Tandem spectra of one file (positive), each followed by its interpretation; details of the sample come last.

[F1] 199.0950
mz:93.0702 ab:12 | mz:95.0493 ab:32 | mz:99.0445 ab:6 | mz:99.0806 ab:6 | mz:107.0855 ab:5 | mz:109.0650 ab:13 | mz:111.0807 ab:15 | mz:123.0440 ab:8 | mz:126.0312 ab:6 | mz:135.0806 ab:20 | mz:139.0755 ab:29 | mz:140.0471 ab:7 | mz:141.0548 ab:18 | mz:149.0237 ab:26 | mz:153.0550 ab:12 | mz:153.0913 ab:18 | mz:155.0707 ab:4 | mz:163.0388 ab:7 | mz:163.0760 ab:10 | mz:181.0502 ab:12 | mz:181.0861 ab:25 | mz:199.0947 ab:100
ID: Ion formula probably C8H16NaO4+. This ion alone may not settle the call. Retention 40 s.

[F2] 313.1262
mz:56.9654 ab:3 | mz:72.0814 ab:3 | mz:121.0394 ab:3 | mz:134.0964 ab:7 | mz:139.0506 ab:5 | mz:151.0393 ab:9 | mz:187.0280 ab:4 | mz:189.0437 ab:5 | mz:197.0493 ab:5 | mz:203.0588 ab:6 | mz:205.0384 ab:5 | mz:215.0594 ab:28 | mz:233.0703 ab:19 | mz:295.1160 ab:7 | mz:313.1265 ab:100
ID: Ion formula probably C13H22NaO7+. This ion alone may not settle the call. Retention 35 s.

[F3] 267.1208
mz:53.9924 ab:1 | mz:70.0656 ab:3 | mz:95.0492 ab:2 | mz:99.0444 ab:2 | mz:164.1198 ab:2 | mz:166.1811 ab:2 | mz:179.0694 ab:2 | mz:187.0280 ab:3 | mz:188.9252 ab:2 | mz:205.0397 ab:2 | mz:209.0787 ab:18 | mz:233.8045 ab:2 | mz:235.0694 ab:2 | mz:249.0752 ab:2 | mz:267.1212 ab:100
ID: Low-mass fragments fit 99.0444 C5H7O2+, 95.0492 C6H7O+, 70.0656 C4H8N+. Often a marker: 70.0656 (proline immonium); isomers are possible. Retention 36 s.

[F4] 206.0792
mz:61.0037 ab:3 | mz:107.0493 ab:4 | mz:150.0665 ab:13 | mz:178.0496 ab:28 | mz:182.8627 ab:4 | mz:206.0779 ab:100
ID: Ion formula probably C9H13NNaO3+. This ion alone may not settle the call. Retention 37 s.

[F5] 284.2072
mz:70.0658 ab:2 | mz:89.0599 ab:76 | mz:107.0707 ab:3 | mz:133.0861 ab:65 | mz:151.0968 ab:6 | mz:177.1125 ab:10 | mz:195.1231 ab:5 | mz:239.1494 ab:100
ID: [M+NH4]+ of C12H26O6; best candidate, uncertain: 3,6,9,12,15-Pentaoxaheptadecan-1-ol, CCOCCOCCOCCOCCOCCO. Estimated probability 0.55. Retention 41 s.
Ranked candidates for C12H26O6 [M+NH4]+: 0.55 3,6,9,12,15-Pentaoxaheptadecan-1-ol, CCOCCOCCOCCOCCOCCO; 0.45 none of these
Peak assignments: 89.0599 C4H9O2+; 133.0861 C6H13O3+; 151.0968 C6H15O4+; 195.1231 C8H19O5+ (C4H11NO lost); 239.1494 C10H23O6+ (C2H7N lost)

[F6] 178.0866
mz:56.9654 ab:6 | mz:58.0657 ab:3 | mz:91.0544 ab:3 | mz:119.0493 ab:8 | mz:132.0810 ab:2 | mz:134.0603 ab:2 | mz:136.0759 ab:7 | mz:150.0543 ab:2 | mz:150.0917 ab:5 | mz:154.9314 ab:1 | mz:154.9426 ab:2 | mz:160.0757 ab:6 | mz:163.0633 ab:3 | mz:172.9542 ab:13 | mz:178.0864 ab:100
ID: The ion is C10H12NO2+. Estimated probability 1.00. Retention 38 s.
Peak assignments: 58.0657 C3H8N+; 91.0544 C7H7+ (C3H5NO2 lost); 119.0493 C8H7O+ (C2H5NO lost); 132.0810 C9H10N+ (CH2O2 lost); 134.0603 C8H8NO+ (C2H4O lost); 136.0759 C8H10NO+ (C2H2O lost); 150.0543 C8H8NO2+ (C2H4 lost); 150.0917 C9H12NO+ (CO lost); 160.0757 C10H10NO+ (H2O lost); 163.0633 C9H9NO2+•; 178.0864 C10H12NO2+ (precursor)

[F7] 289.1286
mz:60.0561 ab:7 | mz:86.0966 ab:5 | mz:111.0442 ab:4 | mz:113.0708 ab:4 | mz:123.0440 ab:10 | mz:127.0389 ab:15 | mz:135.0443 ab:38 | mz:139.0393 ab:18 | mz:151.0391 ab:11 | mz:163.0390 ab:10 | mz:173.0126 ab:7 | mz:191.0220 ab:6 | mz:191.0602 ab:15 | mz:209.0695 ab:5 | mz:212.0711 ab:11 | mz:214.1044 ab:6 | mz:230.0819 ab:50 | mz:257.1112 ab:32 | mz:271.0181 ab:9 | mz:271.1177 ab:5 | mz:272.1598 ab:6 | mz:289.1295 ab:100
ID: Ion formula probably C14H17N4O3+. A better scan would help confirm this. Estimated probability 0.63. Retention 35 s.
Peak assignments: 86.0966 C5H12N+; 111.0442 C6H7O2+; 113.0708 C5H9N2O+; 123.0440 C7H7O2+; 127.0389 C6H7O3+; 135.0443 C8H7O2+; 139.0393 C7H7O3+; 151.0391 C8H7O3+; 163.0390 C9H7O3+; 191.0602 C13H7N2+ (CH10N2O3 lost); 212.0711 C13H10NO2+ (CH7N3O lost); 230.0819 C13H12NO3+ (CH5N3 lost); 289.1295 C14H17N4O3+ (precursor)

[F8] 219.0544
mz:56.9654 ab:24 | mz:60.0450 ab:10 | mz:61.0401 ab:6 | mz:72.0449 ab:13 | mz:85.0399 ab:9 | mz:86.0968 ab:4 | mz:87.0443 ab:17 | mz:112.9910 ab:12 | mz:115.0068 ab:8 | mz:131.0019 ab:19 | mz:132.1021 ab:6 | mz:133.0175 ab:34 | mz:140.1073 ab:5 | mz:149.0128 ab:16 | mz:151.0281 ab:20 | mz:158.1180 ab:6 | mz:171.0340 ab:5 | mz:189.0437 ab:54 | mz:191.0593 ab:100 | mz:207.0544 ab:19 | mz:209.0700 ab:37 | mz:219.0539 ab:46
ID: Probably not a sample metabolite as such: calcium adduct ion, CaC7H15O5+. Estimated probability 0.96. Retention 37 s.

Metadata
Organism or sample type: Homo sapiens
Acquired on: Q Exactive
Sample: material: saliva swab; treatment: bacteriophage therapy with antibiotics; time: day 3; extract: methanol-water (4:1); method: C18 reverse phase, positive ESI, Q Exactive; clinical group: Staphylococcus aureus device infection
Data set: Bacteriophage
